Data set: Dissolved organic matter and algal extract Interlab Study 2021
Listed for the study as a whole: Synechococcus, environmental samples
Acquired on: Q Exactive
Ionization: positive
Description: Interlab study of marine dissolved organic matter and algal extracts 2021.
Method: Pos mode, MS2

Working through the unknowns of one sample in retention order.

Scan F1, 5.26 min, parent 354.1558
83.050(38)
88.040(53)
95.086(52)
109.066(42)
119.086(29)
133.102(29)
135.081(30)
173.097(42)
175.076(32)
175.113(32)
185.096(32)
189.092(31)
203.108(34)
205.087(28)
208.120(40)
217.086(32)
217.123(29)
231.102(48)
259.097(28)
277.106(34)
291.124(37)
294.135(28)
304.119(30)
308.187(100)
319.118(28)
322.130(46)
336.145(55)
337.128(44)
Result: Ion formula probably C17H24NO7+. (p = 0.55).
Fragment ions: 83.050: C5H7O+ | 88.040: C3H6NO2+ | 95.086: C7H11+ | 109.066: C7H9O+ | 119.086: C9H11+ | 135.081: C9H11O+ | 173.097: C12H13O+ | 175.076: C11H11O2+ | 175.113: C12H15O+ | 185.096: C13H13O+ | 189.092: C12H13O2+ | 203.108: C13H15O2+ | 205.087: C12H13O3+ | 208.120: C8H18NO5+ | 217.086: C13H13O3+ | 217.123: C14H17O2+ | 231.102: C14H15O3+ | 259.097: C15H15O4+ loss of C2H9NO3 | 277.106: C15H17O5+ loss of C2H7NO2 | 291.124: C16H19O5+ loss of CH5NO2 | 294.135: C15H20NO5+ loss of C2H4O2 | 304.119: C16H18NO5+ loss of CH6O2 | 319.118: C17H19O6+ loss of H2O + NH3 | 322.130: C16H20NO6+ loss of CH4O | 336.145: C17H22NO6+ loss of H2O | 337.128: C17H21O7+ loss of NH3

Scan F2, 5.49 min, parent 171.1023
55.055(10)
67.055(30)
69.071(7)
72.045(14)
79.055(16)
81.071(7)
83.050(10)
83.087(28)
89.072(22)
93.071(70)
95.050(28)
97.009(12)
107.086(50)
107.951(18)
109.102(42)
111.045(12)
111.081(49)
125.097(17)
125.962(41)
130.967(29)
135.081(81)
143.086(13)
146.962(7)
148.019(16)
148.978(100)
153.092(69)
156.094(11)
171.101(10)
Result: C9H15O3+; most likely C9H14O3 as [M+H]+. No structure assigned. (p = 0.94).
Fragment ions: 55.055: C4H7+ | 67.055: C5H7+ | 69.071: C5H9+ | 79.055: C6H7+ loss of C3H8O3 | 81.071: C6H9+ loss of C3H6O3 | 83.050: C5H7O+ loss of C4H8O2 | 83.087: C6H11+ loss of C3H4O3 | 93.071: C7H9+ loss of C2H6O3 | 95.050: C6H7O+ loss of C3H8O2 | 107.086: C8H11+ loss of CH2O2 + H2O | 109.102: C8H13+ loss of CH2O3 | 111.045: C6H7O2+ loss of C3H8O | 111.081: C7H11O+ loss of C2H4O2 | 125.097: C8H13O+ loss of CH2O2 | 135.081: C9H11O+ loss of 2 H2O | 153.092: C9H13O2+ loss of H2O | 171.101: C9H15O3+ (precursor)

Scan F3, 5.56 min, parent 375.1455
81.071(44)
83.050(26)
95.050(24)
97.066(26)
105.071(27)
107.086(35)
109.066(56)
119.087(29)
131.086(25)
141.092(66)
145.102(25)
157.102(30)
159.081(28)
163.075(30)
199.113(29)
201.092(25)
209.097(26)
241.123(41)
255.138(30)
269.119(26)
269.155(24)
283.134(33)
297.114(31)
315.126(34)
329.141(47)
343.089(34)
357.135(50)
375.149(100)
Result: C20H23O7+; most likely C20H22O7 as [M+H]+. No structure assigned. (p = 0.86).
Fragment ions: 81.071: C6H9+ | 83.050: C5H7O+ | 95.050: C6H7O+ | 97.066: C6H9O+ | 105.071: C8H9+ | 107.086: C8H11+ | 109.066: C7H9O+ | 119.087: C9H11+ | 131.086: C10H11+ | 141.092: C8H13O2+ | 145.102: C11H13+ | 157.102: C12H13+ | 159.081: C11H11O+ | 163.075: C10H11O2+ | 199.113: C14H15O+ | 201.092: C13H13O2+ | 209.097: C15H13O+ | 241.123: C16H17O2+ | 255.138: C17H19O2+ | 269.119: C17H17O3+ | 269.155: C18H21O2+ | 283.134: C18H19O3+ loss of C2H4O4 | 297.114: C18H17O4+ loss of C2H6O3 | 315.126: C18H19O5+ loss of C2H4O2 | 329.141: C19H21O5+ loss of CH2O2 | 357.135: C20H21O6+ loss of H2O | 375.149: C20H23O7+ (precursor)

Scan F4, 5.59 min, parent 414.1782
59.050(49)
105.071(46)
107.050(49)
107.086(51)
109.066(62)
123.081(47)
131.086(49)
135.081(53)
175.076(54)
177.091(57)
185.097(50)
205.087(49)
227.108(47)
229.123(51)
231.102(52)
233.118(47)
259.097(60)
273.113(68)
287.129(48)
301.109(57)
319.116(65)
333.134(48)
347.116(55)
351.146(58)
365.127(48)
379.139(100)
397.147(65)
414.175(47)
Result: Composition C19H28NO9+; not identified further. This scan alone may not settle the call. (p = 0.97).
Fragment ions: 59.050: C3H7O+ | 105.071: C8H9+ | 107.050: C7H7O+ | 107.086: C8H11+ | 109.066: C7H9O+ | 131.086: C10H11+ | 135.081: C9H11O+ | 175.076: C11H11O2+ | 177.091: C11H13O2+ | 185.097: C13H13O+ | 205.087: C12H13O3+ | 227.108: C15H15O2+ | 229.123: C15H17O2+ | 231.102: C14H15O3+ | 233.118: C14H17O3+ | 273.113: C16H17O4+ | 287.129: C17H19O4+ | 301.109: C17H17O5+ | 319.116: C17H19O6+ loss of C2H9NO3 | 333.134: C18H21O6+ loss of CH7NO3 | 347.116: C18H19O7+ loss of CH9NO2 | 351.146: C18H23O7+ loss of CH5NO2 | 365.127: C18H21O8+ loss of CH7NO | 379.139: C19H23O8+ loss of H2O + NH3 | 397.147: C19H25O9+ loss of NH3 | 414.175: C19H28NO9+ (precursor)

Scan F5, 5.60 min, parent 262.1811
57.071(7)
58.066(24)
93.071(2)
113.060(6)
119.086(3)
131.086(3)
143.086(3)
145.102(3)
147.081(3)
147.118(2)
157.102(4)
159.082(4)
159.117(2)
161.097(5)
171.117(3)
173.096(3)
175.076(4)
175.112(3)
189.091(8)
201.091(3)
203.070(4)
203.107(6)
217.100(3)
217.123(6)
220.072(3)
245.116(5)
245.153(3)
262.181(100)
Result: Ion formula probably C16H24NO2+. (p = 0.81).
Fragment ions: 57.071: C4H9+ | 58.066: C3H8N+ | 93.071: C7H9+ | 113.060: C6H9O2+ | 119.086: C9H11+ | 131.086: C10H11+ | 143.086: C11H11+ | 145.102: C11H13+ | 147.081: C10H11O+ | 147.118: C11H15+ | 157.102: C12H13+ | 159.082: C11H11O+ | 159.117: C12H15+ | 161.097: C11H13O+ | 171.117: C13H15+ loss of C3H9NO2 | 173.096: C12H13O+ loss of C4H11NO | 175.076: C11H11O2+ loss of C5H13N | 175.112: C12H15O+ loss of C4H9NO | 189.091: C12H13O2+ loss of C4H11N | 203.107: C13H15O2+ loss of C3H9N | 217.123: C14H17O2+ loss of C2H7N | 245.153: C16H21O2+ loss of NH3 | 262.181: C16H24NO2+ (precursor)

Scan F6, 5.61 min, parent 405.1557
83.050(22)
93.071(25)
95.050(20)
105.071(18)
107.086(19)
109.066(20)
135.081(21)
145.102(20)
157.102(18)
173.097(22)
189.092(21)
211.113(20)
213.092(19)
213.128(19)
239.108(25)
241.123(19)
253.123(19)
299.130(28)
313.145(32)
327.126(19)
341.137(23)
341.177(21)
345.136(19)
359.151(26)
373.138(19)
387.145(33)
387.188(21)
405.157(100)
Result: Ion formula probably C21H25O8+. (p = 0.80).
Fragment ions: 83.050: C5H7O+ | 93.071: C7H9+ | 95.050: C6H7O+ | 105.071: C8H9+ | 107.086: C8H11+ | 109.066: C7H9O+ | 135.081: C9H11O+ | 145.102: C11H13+ | 157.102: C12H13+ | 173.097: C12H13O+ | 189.092: C12H13O2+ | 211.113: C15H15O+ | 213.092: C14H13O2+ | 213.128: C15H17O+ | 239.108: C16H15O2+ | 241.123: C16H17O2+ | 253.123: C17H17O2+ | 299.130: C18H19O4+ | 313.145: C19H21O4+ loss of C2H4O4 | 327.126: C19H19O5+ loss of C2H6O3 | 341.137: C20H21O5+ loss of CH2O2 + H2O | 345.136: C19H21O6+ loss of C2H4O2 | 359.151: C20H23O6+ loss of CH2O2 | 387.145: C21H23O7+ loss of H2O | 405.157: C21H25O8+ (precursor)

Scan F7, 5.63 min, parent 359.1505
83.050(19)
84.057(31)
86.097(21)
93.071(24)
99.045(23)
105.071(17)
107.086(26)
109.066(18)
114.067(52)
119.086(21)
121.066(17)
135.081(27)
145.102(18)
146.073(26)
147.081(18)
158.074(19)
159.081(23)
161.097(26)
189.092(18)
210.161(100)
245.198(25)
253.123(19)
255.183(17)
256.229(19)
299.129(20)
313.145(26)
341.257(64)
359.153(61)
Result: Neutral losses: CH2O2 to 313.145, C2H4O2 to 299.129. Low-mass fragments fit 93.071 C7H9+, 86.097 C5H12N+. Often a marker: 86.097 (leucine or isoleucine immonium); isomers are possible.

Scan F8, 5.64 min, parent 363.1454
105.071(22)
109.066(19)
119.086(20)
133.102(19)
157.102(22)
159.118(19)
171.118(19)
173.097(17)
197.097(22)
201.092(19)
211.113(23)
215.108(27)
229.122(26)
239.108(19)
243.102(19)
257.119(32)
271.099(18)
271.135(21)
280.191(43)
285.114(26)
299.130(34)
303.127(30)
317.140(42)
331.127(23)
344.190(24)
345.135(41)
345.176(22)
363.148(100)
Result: C19H23O7+; most likely C19H22O7 as [M+H]+. No structure assigned. (p = 0.83).
Fragment ions: 105.071: C8H9+ | 109.066: C7H9O+ | 119.086: C9H11+ | 157.102: C12H13+ | 159.118: C12H15+ | 171.118: C13H15+ | 173.097: C12H13O+ | 197.097: C14H13O+ | 201.092: C13H13O2+ | 211.113: C15H15O+ | 215.108: C14H15O2+ | 229.122: C15H17O2+ | 239.108: C16H15O2+ | 243.102: C15H15O3+ | 257.119: C16H17O3+ | 271.099: C16H15O4+ loss of C3H8O3 | 271.135: C17H19O3+ loss of C2H4O4 | 285.114: C17H17O4+ loss of C2H6O3 | 299.130: C18H19O4+ loss of CH2O2 + H2O | 303.127: C17H19O5+ loss of C2H4O2 | 317.140: C18H21O5+ loss of CH2O2 | 345.135: C19H21O6+ loss of H2O | 363.148: C19H23O7+ (precursor)
Possible structures for C19H22O7 [M+H]+ (probability): Nagilactone C, CC(C)c1oc(=O)cc2c1C(O)C1OC(=O)C3(C)C(O)C4OC4C2(C)C13 (8%) | COC(=O)CC1OC(=O)C=C2C3(C)CCCC4(C)C(=O)OC(C43)C3OC213 (4%) | other (88%)

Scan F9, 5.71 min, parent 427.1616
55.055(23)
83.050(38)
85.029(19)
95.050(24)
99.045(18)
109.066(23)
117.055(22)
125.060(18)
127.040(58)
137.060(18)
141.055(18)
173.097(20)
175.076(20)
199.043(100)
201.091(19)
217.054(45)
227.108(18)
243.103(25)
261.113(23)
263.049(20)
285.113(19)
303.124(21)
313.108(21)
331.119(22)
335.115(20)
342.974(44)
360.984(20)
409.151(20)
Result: C20H27O10+; most likely C20H26O10 as [M+H]+. No structure assigned. (p = 0.86).
Fragment ions: 55.055: C4H7+ | 83.050: C5H7O+ | 85.029: C4H5O2+ | 95.050: C6H7O+ | 99.045: C5H7O2+ | 109.066: C7H9O+ | 117.055: C5H9O3+ | 125.060: C7H9O2+ | 127.040: C6H7O3+ | 137.060: C8H9O2+ | 141.055: C7H9O3+ | 173.097: C12H13O+ | 175.076: C11H11O2+ | 201.091: C13H13O2+ | 217.054: C5H13O9+ | 227.108: C15H15O2+ | 243.103: C15H15O3+ | 261.113: C15H17O4+ | 285.113: C17H17O4+ | 303.124: C17H19O5+ | 313.108: C18H17O5+ | 331.119: C18H19O6+ loss of C2H8O4 | 335.115: C17H19O7+ loss of C3H8O3 | 409.151: C20H25O9+ loss of H2O

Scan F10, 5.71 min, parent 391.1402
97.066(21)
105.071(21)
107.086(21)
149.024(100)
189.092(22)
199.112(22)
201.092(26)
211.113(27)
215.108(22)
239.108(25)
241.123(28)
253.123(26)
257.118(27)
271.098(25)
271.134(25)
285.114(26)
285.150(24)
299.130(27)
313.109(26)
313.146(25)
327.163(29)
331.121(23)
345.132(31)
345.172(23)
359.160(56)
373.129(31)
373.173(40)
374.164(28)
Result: Neutral losses: H2O to 373.129, CH2O2 to 345.132, C2H4O2 to 331.121, C6H8O6 to 215.108.

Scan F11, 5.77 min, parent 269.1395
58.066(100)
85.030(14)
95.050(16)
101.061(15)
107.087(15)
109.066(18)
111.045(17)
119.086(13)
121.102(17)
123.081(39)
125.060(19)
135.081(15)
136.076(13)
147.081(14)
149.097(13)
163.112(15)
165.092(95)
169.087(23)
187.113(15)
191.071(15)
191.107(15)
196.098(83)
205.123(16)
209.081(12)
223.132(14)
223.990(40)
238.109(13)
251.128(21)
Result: Composition C14H21O5+; not identified further. (p = 0.99).
Fragment ions: 85.030: C4H5O2+ | 95.050: C6H7O+ | 101.061: C5H9O2+ | 107.087: C8H11+ | 109.066: C7H9O+ | 111.045: C6H7O2+ | 119.086: C9H11+ | 125.060: C7H9O2+ | 135.081: C9H11O+ | 147.081: C10H11O+ | 149.097: C10H13O+ | 163.112: C11H15O+ | 165.092: C10H13O2+ | 169.087: C9H13O3+ | 187.113: C13H15O+ loss of CH6O4 | 191.071: C11H11O3+ loss of C3H10O2 | 191.107: C12H15O2+ loss of C2H6O3 | 205.123: C13H17O2+ loss of CH2O2 + H2O | 209.081: C11H13O4+ loss of C3H8O | 223.132: C13H19O3+ loss of CH2O2 | 251.128: C14H19O4+ loss of H2O

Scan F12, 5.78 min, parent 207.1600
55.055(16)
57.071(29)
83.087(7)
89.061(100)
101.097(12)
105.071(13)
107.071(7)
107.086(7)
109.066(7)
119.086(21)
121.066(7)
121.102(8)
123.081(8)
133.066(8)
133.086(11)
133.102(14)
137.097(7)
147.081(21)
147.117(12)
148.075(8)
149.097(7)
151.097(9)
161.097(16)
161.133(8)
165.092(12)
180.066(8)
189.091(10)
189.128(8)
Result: [M+H]+ of C10H22O4; probably Triethylene glycol monobutyl ether, CCCCOCCOCCOCCO or a near isomer. (p = 0.73).
Fragment ions: 55.055: C4H7+ | 57.071: C4H9+ | 83.087: C6H11+ | 89.061: C4H9O2+ | 101.097: C6H13O+ | 105.071: C8H9+ | 107.071: C4H11O3+ | 107.086: C8H11+ | 109.066: C7H9O+ loss of C3H14O3 | 119.086: C9H11+ loss of CH12O4 | 151.097: C6H15O4+ loss of C4H8
Possible structures for C10H22O4 [M+H]+ (probability): Triethylene glycol monobutyl ether, CCCCOCCOCCOCCO (49%) | other (51%)

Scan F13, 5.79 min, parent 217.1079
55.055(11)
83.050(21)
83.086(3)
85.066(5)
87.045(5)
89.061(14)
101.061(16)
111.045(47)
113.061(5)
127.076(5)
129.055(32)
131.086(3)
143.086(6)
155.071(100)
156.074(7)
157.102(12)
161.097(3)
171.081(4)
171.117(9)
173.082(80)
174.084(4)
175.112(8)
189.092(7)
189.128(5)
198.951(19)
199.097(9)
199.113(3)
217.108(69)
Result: Tentatively Lactone G (AA-DEG), O=C1CCCCC(=O)OCCOCCO1 or a related isomer (C10H16O5, [M+H]+). (p = 0.61).
Fragment ions: 55.055: C4H7+ | 83.050: C5H7O+ | 85.066: C5H9O+ | 87.045: C4H7O2+ | 89.061: C4H9O2+ | 101.061: C5H9O2+ | 111.045: C6H7O2+ | 113.061: C6H9O2+ | 127.076: C7H11O2+ loss of C3H6O3 | 129.055: C6H9O3+ loss of C4H8O2 | 155.071: C8H11O3+ loss of C2H6O2 | 173.082: C8H13O4+ loss of C2H4O | 199.097: C10H15O4+ loss of H2O | 217.108: C10H17O5+ (precursor)
Possible structures for C10H16O5 [M+H]+ (probability): Lactone G (AA-DEG), O=C1CCCCC(=O)OCCOCCO1 (35%) | other (65%)

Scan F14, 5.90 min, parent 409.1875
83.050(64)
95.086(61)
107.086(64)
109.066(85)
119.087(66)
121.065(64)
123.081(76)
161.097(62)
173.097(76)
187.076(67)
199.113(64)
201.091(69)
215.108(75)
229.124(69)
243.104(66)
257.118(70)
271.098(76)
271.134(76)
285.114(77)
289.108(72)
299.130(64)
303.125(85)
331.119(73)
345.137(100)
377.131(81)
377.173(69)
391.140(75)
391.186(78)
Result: Ion formula probably C21H29O8+. This ion alone may not settle the call. (p = 0.88).
Fragment ions: 83.050: C5H7O+ | 95.086: C7H11+ | 107.086: C8H11+ | 109.066: C7H9O+ | 119.087: C9H11+ | 121.065: C8H9O+ | 161.097: C11H13O+ | 173.097: C12H13O+ | 187.076: C12H11O2+ | 199.113: C14H15O+ | 201.091: C13H13O2+ | 215.108: C14H15O2+ | 229.124: C15H17O2+ | 243.104: C15H15O3+ | 257.118: C16H17O3+ | 271.134: C17H19O3+ | 289.108: C16H17O5+ | 299.130: C18H19O4+ | 303.125: C17H19O5+ | 331.119: C18H19O6+ loss of C3H10O2 | 345.137: C19H21O6+ loss of C2H8O2

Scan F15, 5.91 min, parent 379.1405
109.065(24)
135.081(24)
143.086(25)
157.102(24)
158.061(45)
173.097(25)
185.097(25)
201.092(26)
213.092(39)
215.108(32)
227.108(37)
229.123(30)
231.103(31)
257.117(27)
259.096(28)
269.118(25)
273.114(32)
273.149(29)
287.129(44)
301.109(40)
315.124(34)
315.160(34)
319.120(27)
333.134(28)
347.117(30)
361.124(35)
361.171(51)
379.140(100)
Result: Composition C19H23O8+; not identified further. (p = 0.91).
Fragment ions: 109.065: C7H9O+ | 135.081: C9H11O+ | 143.086: C11H11+ | 157.102: C12H13+ | 173.097: C12H13O+ | 185.097: C13H13O+ | 201.092: C13H13O2+ | 213.092: C14H13O2+ | 215.108: C14H15O2+ | 227.108: C15H15O2+ | 229.123: C15H17O2+ | 231.103: C14H15O3+ | 257.117: C16H17O3+ | 259.096: C15H15O4+ | 269.118: C17H17O3+ | 273.114: C16H17O4+ | 273.149: C17H21O3+ | 287.129: C17H19O4+ loss of C2H4O4 | 301.109: C17H17O5+ loss of C2H6O3 | 315.124: C18H19O5+ loss of CH2O2 + H2O | 319.120: C17H19O6+ loss of C2H4O2 | 333.134: C18H21O6+ loss of CH2O2 | 347.117: C18H19O7+ loss of CH4O | 379.140: C19H23O8+ (precursor)

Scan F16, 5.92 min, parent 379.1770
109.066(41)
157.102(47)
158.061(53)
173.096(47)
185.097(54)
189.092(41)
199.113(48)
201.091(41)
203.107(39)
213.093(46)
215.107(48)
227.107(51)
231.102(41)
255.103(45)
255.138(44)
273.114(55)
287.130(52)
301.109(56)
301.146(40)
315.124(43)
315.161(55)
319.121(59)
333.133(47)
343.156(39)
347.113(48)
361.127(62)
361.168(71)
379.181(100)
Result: C20H27O7+; most likely C20H26O7 as [M+H]+. No structure assigned. (p = 0.86).
Fragment ions: 109.066: C7H9O+ | 157.102: C12H13+ | 173.096: C12H13O+ | 185.097: C13H13O+ | 189.092: C12H13O2+ | 199.113: C14H15O+ | 201.091: C13H13O2+ | 203.107: C13H15O2+ | 213.093: C14H13O2+ | 215.107: C14H15O2+ | 227.107: C15H15O2+ | 231.102: C14H15O3+ | 255.138: C17H19O2+ | 273.114: C16H17O4+ | 287.130: C17H19O4+ loss of C3H8O3 | 301.109: C17H17O5+ loss of C3H10O2 | 301.146: C18H21O4+ loss of C2H6O3 | 315.124: C18H19O5+ loss of C2H8O2 | 315.161: C19H23O4+ loss of CH2O2 + H2O | 319.121: C17H19O6+ loss of C3H8O | 333.133: C18H21O6+ loss of C2H6O | 343.156: C20H23O5+ loss of 2 H2O | 361.168: C20H25O6+ loss of H2O | 379.181: C20H27O7+ (precursor)
Possible structures for C20H26O7 [M+H]+ (probability): Chaparrinone, CC1=CC(=O)C(O)C2(C)C1CC1OC(=O)CC3C(C)C(O)C4(O)OCC13C42 (7%) | Triptriolide, CC(C)C1(O)C(O)C2OC23C2(C)CCC4=C(COC4=O)C2CC2OC23C1O (4%) | other (89%)

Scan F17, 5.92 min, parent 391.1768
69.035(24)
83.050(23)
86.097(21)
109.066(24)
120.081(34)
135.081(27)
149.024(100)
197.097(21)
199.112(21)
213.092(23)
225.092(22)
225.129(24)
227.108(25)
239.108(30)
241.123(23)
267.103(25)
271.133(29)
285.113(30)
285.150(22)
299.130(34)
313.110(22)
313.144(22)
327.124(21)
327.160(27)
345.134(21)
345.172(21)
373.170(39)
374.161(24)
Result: Neutral losses: H2O to 373.170, CH2O2 to 345.172, C2H6O to 345.134, CH2O2 + H2O to 327.160. Low-mass fragments fit 86.097 C5H12N+. Often a marker: 86.097 (leucine or isoleucine immonium); isomers are possible. Candidate ion formulas, none certain: C22H23N4O3+ 0.38.

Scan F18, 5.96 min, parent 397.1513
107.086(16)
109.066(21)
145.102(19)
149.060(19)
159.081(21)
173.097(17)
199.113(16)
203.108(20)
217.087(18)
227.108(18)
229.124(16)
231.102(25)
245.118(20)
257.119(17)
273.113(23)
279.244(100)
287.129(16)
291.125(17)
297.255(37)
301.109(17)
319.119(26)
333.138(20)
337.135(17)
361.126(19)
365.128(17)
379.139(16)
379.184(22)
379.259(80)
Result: Likely calcium adduct ion: CaC13H29N2O9+. (p = 0.54)

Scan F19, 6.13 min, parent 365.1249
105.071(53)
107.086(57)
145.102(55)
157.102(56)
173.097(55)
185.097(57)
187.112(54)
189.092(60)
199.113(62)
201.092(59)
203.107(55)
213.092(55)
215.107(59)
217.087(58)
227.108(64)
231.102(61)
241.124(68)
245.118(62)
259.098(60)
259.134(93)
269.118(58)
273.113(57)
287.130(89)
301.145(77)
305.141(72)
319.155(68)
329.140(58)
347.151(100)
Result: Likely calcium adduct ion: CaC13H24N3O5Na+. (p = 0.63)
